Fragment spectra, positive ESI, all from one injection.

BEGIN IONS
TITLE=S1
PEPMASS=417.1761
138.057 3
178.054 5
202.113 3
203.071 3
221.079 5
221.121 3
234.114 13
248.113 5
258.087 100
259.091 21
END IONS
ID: Best ion formula, uncertain: C20H25N4O6+. Confidence 0.66. Observed at 2.9 min.
Peaks:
m/z 258.087 C13H12N3O3+
m/z 248.113 C10H18NO6+
m/z 234.114 C13H16NO3+

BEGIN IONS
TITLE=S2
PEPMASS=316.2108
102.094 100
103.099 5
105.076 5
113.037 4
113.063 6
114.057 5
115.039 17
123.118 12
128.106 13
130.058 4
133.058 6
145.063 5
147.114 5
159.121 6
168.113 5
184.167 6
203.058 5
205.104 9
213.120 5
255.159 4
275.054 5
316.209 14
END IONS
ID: Best ion formula, uncertain: C16H30NO5+. A better scan would help confirm this. Some main peaks are unassigned, so the spectrum may be mixed. Observed at 2.3 min.

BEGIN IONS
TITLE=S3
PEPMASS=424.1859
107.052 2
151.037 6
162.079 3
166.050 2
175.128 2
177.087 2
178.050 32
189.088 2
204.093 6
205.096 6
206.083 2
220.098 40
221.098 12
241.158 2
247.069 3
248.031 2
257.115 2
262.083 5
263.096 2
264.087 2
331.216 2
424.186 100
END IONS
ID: Likely formula C23H25N3O5 ([M+H]+, ion C23H26N3O5+). Confidence 0.78. Observed at 2.9 min.
Peaks:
m/z 424.186 C23H26N3O5+ (precursor)
m/z 264.087 C13H14NO5+
m/z 262.083 C12H12N3O4+
m/z 257.115 C11H17N2O5+
m/z 248.031 C10H6N3O5+
m/z 220.098 C12H14NO3+
m/z 206.083 C11H12NO3+
m/z 204.093 C16H12+•
m/z 189.088 C7H13N2O4+
m/z 178.050 C9H8NO3+
m/z 166.050 C8H8NO3+

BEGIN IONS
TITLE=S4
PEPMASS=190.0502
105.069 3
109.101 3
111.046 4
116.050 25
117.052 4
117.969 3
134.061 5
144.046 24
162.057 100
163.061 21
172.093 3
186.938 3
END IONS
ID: Neutral losses: CO to 162.057, CH2O2 to 144.046, C2H2O3 to 116.050. Low-mass fragments fit 116.050 C8H6N+. Formula: undetermined. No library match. Observed at 1.3 min.

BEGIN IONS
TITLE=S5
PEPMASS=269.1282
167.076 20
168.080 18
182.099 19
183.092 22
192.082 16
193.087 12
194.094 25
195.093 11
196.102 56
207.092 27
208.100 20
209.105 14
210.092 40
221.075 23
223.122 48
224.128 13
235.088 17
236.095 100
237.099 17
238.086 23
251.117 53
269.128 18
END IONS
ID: Best ion formula, uncertain: C16H17N2O2+. A better scan would help confirm this. Observed at 2.7 min.

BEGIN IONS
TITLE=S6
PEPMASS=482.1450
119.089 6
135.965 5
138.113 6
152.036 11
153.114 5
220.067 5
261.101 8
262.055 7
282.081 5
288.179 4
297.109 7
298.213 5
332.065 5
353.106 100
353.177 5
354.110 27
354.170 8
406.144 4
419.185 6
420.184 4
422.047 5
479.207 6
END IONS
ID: Neutral losses: C5H7NO3 to 353.106. Low-mass fragments fit 153.114 C7H13N4+. Formula: undetermined. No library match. Observed at 2.9 min.

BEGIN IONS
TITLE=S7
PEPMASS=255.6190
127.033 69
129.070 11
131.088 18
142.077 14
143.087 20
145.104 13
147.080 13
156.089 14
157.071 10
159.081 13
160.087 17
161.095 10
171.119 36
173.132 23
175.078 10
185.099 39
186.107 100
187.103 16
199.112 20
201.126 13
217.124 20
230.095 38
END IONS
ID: Formula: undetermined. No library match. Observed at 2.8 min.

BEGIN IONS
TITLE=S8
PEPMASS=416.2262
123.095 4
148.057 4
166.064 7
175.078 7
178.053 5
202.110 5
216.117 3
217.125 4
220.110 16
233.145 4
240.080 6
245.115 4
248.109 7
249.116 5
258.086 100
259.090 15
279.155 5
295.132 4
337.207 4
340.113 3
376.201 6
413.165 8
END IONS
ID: Best ion formula, uncertain: C20H34NO8+. A better scan would help confirm this. Some main peaks are unassigned, so the spectrum may be mixed. Observed at 2.9 min.

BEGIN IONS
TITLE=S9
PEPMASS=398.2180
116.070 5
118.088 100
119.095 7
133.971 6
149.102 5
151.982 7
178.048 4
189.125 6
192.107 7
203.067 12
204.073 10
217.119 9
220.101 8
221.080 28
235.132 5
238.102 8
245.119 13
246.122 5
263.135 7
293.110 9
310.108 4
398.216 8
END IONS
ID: Best ion formula, uncertain: C20H32NO7+. A better scan would help confirm this. Some main peaks are unassigned, so the spectrum may be mixed. Observed at 2.9 min.

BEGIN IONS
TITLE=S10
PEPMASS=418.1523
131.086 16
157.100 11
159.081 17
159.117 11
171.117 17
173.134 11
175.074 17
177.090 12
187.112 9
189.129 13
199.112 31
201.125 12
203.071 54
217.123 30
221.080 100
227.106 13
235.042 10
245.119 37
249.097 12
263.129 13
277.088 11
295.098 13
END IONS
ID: Low-mass fragments fit 173.134 C13H17+, 171.117 C13H15+, 159.117 C12H15+, 131.086 C10H11+. Candidate ion formulas, none certain: C21H25ClN3O4+ (92% of fragment height). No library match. Observed at 2.4 min.

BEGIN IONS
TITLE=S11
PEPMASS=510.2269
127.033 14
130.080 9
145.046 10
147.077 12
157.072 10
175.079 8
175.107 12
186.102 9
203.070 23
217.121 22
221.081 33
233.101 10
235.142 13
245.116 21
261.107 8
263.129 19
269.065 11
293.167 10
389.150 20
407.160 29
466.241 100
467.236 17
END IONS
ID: Neutral losses: CO2 to 466.241. Formula: undetermined. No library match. Observed at 2.8 min.

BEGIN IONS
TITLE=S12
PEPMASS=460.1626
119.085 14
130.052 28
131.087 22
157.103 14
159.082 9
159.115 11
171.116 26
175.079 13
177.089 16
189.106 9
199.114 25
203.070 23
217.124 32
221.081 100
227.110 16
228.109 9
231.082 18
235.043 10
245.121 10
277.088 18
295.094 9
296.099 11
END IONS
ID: Best ion formula, uncertain: C20H30NO9S+. Confidence 0.51. Observed at 2.8 min.
Peaks:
m/z 296.099 C10H18NO9+
m/z 277.088 C18H13O3+
m/z 245.121 C12H21O3S+
m/z 235.043 C12H11O3S+
m/z 231.082 C17H11O+
m/z 228.109 C7H18NO7+
m/z 227.110 C12H19O2S+
m/z 221.081 C12H13O4+
m/z 217.124 C14H17O2+
m/z 203.070 C12H11O3+
m/z 175.079 C8H15O2S+
m/z 131.087 C10H11+
m/z 119.085 C9H11+

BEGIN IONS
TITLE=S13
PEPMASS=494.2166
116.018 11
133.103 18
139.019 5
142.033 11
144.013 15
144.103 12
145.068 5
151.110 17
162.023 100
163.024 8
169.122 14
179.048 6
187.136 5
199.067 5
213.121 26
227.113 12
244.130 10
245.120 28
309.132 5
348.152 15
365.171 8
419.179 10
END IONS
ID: Likely formula C20H35N3O9S ([M+H]+, ion C20H36N3O9S+). Likely class: Carboxylic acids and derivatives. Confidence 0.86. Observed at 2.9 min.
Peaks:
m/z 365.171 C18H25N2O6+
m/z 348.152 C18H24N2O3S+•
m/z 309.132 C11H21N2O8+
m/z 244.130 C10H18N3O4+
m/z 227.113 C8H19O7+
m/z 162.023 C5H8NO3S+
m/z 145.068 C7H13OS+
m/z 144.103 C7H14NO2+
m/z 142.033 C6H8NOS+
Candidates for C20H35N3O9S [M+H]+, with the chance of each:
NC(CCC(=O)NC(CSC(CCCCCCCO)CC(=O)O)C(=O)NCC(=O)O)C(=O)O (in silico), p=0.18
none of these, p=0.82

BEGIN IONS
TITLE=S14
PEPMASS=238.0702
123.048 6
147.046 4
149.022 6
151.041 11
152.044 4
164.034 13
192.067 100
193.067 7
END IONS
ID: Likely formula C11H11NO5 ([M+H]+, ion C11H12NO5+). A better scan would help confirm this. Confidence 0.90. Observed at 2.3 min.
Peaks:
m/z 192.067 C10H10NO3+ (loss of CH2O2)
m/z 164.034 C8H6NO3+ (loss of C3H6O2)
m/z 147.046 C9H7O2+ (loss of C2H5NO3)

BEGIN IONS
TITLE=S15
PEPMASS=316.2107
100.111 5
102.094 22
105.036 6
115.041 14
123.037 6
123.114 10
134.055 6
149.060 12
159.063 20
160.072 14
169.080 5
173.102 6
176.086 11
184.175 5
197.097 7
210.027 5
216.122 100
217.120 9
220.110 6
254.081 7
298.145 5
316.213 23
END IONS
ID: Best ion formula, uncertain: C16H30NO5+. Observed at 1.6 min.

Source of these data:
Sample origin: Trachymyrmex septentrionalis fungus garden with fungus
Mass spectrometer: maXis
Study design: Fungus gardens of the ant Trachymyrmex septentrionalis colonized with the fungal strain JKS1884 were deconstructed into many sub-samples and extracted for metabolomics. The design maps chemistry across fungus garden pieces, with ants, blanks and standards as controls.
Extract: dichloromethane-methanol 2:1
Method: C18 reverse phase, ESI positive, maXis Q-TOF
Strain: JKS1884
Material: fungus garden
Project: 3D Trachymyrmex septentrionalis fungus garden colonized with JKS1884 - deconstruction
